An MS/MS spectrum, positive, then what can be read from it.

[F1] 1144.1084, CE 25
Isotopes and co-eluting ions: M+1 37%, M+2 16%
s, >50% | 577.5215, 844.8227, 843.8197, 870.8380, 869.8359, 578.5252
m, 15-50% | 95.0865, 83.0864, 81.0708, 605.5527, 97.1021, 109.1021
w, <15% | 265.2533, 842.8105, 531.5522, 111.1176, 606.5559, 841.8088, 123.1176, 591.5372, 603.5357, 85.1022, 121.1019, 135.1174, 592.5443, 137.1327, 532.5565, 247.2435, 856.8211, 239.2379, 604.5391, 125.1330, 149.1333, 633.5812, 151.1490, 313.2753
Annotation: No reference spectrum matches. No formula scored well. By mass alone: 135.1174 C10H15+, 123.1176 C9H15+, 121.1019 C9H13+, 111.1176 C8H15+, 109.1021 C8H13+, 97.1021 C7H13+, 95.0865 C7H11+, 85.1022 C6H13+, 83.0864 C6H11+, 81.0708 C6H9+. Retention 18.8 min.

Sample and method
Mass spectrometer: Thermo Q Exactive Plus Orbitrap
Sample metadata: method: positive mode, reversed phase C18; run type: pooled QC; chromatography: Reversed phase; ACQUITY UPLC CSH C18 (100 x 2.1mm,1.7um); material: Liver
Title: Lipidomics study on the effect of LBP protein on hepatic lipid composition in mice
